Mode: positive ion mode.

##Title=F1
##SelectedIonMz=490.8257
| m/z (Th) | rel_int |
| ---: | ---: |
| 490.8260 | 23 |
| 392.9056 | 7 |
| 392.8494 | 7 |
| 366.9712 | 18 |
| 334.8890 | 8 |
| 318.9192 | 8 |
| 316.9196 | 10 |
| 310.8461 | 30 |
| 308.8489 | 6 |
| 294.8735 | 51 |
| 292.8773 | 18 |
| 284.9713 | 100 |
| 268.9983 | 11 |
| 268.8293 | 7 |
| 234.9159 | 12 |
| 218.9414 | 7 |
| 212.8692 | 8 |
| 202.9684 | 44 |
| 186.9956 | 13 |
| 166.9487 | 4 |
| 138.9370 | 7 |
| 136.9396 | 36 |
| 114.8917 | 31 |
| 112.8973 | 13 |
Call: Likely inorganic or metal-containing ion. tR 0.4 min.

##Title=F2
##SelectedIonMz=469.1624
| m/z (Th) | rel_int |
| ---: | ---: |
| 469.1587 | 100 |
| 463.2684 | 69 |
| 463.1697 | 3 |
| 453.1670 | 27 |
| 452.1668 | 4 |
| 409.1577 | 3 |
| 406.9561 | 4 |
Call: Ion formula C24H30KO7+; adduct and structure open. Another ion of the same compound would help confirm this. tR 0.5 min.

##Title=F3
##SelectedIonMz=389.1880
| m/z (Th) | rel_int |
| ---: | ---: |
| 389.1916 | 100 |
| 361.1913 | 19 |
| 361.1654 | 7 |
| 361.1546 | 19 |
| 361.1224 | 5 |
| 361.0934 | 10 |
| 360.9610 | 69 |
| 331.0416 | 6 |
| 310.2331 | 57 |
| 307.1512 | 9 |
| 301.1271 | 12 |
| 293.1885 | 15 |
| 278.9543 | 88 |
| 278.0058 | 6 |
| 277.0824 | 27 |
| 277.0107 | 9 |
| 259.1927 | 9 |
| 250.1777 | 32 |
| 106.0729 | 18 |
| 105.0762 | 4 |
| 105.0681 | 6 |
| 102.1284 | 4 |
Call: Precursor loses CO to 361.1913, C2H4 to 361.1546. tR 0.5 min.

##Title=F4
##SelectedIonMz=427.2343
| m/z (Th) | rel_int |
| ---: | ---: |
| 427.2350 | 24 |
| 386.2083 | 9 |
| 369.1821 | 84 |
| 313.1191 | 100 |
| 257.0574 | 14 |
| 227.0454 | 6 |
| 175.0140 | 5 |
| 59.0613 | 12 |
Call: Tentative formulas, best first: C23H31N4O4+ 0.33. Fragments with one fitting formula: 59.0613 C2H7N2+. tR 0.8 min.

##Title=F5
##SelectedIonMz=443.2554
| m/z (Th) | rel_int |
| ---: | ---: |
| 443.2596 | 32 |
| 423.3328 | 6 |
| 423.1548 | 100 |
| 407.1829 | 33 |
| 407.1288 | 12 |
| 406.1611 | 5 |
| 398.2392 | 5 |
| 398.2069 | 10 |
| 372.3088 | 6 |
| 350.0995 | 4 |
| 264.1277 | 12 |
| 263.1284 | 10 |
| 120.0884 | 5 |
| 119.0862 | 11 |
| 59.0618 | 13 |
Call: Fragments with one fitting formula: 119.0862 C9H11+, 59.0618 C2H7N2+. tR 1.0 min.

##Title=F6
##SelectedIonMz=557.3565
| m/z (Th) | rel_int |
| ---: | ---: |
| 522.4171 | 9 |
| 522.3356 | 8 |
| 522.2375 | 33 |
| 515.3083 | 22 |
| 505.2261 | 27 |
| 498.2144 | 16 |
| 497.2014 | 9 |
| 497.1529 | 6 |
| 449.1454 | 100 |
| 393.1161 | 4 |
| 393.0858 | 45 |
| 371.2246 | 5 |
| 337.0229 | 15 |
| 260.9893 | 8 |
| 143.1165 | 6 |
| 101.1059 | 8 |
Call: Precursor loses C3H6 to 515.3083. Fragments with one fitting formula: 101.1059 C5H13N2+. tR 1.0 min.

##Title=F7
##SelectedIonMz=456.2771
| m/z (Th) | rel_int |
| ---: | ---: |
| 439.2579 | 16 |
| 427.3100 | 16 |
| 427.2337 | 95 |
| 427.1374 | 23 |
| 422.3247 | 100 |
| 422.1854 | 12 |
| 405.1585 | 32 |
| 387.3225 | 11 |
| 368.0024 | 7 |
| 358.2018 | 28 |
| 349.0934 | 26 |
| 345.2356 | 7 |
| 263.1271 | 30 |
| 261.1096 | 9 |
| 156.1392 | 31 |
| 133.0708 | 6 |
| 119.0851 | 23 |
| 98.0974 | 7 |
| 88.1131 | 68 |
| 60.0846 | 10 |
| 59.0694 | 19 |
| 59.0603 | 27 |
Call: Fragments with one fitting formula: 156.1392 C9H18NO+, 98.0974 C6H12N+, 88.1131 C5H14N+, 59.0603 C2H7N2+. tR 1.0 min.

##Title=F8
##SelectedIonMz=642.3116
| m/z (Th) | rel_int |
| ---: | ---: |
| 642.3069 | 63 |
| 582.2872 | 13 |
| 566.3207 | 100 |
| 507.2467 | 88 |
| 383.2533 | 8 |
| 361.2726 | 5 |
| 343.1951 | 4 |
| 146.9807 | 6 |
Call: Tentative formulas, best first: C31H48NO13+ 0.22. Precursor loses C2H4O2 to 582.2872. tR 1.2 min.

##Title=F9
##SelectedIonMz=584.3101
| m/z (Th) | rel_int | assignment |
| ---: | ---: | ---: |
| 584.3074 | 100 | C28H52KNO7P+ (precursor) |
| 582.4476 | 1 |  |
| 573.3613 | 20 |  |
| 555.3395 | 1 |  |
| 534.2936 | 15 | C24H50KNO7P+ loss of C4H2 |
| 525.2353 | 20 | C25H43KO7P+ loss of C3H9N |
| 518.3159 | 2 |  |
| 497.3424 | 15 |  |
| 496.3384 | 4 |  |
| 479.3314 | 1 |  |
| 475.2205 | 5 | C21H41KO7P+ |
| 459.2500 | 2 |  |
| 186.0777 | 1 |  |
| 185.0753 | 2 |  |
| 184.0715 | 7 |  |
| 104.1064 | 3 | C5H14NO+ |
Call: Ion formula C28H52KNO7P+; adduct and structure open. Class: Glycerophospholipids. Another ion of the same compound would help confirm this. tR 1.5 min.

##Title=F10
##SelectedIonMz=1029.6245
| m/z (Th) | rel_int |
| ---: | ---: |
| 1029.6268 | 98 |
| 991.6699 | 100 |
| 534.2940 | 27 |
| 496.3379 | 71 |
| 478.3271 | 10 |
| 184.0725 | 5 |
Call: Ion formula probably C48H100KN2O14P2+. Another ion of the same compound would help confirm this. tR 1.6 min.

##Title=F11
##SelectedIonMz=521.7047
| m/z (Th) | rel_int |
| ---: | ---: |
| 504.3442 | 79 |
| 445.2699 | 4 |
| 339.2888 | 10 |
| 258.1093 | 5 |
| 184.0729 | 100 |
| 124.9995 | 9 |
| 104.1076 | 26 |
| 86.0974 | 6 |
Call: Fragments with one fitting formula: 104.1076 C5H14NO+, 86.0974 C5H12N+. Commonly read as 104.1076 (choline), though other structures fit. tR 1.8 min.

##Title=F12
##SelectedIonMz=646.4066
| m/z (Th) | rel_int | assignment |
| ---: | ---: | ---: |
| 646.4058 | 100 | C33H61NO9P+ (precursor) |
| 620.4404 | 15 |  |
| 620.3885 | 15 | C31H59NO9P+ loss of C2H2 |
| 620.3214 | 5 |  |
| 586.3138 | 2 |  |
| 561.2883 | 1 |  |
| 548.3694 | 6 | C28H55NO7P+ loss of C5H6O2 |
| 184.0725 | 31 | C5H15NO4P+ |
Call: A weak lead: PS 27:1, C33H62NO10P, [M+H-H2O]+. tR 2.0 min.

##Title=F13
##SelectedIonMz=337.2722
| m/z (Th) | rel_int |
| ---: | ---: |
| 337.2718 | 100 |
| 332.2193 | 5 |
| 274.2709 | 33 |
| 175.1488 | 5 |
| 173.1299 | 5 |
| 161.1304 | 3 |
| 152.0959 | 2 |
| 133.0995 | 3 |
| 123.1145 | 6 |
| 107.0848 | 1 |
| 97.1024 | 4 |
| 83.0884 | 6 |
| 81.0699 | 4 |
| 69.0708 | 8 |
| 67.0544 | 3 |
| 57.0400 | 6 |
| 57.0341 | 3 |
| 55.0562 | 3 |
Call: Ion formula probably C21H37O3+. A better scan would help confirm this. tR 2.2 min.

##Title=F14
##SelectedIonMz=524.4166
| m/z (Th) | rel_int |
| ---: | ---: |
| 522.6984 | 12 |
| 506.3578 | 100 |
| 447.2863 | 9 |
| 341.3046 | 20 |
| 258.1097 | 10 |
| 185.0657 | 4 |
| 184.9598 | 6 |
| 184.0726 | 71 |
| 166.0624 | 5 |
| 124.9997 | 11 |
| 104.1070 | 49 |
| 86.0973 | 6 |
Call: Fragments with one fitting formula: 104.1070 C5H14NO+, 86.0973 C5H12N+. Commonly read as 104.1070 (choline), though other structures fit. tR 2.4 min.

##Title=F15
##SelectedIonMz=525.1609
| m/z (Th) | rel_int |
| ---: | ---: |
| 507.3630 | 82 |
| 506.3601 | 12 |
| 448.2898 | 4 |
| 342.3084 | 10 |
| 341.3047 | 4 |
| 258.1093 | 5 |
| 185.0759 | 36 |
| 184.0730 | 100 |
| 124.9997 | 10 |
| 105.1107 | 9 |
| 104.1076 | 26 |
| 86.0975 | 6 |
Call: Fragments with one fitting formula: 104.1076 C5H14NO+, 86.0975 C5H12N+. Commonly read as 104.1076 (choline), though other structures fit. tR 2.4 min.

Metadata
Species: Mus musculus
Material: plasma
Treatment: maternal control diet plus BPA
Time: 10 months
Project: Metabolomics Workbench ST000670 - GNPS - Exposure to high fat diets and bisphenol
Accession: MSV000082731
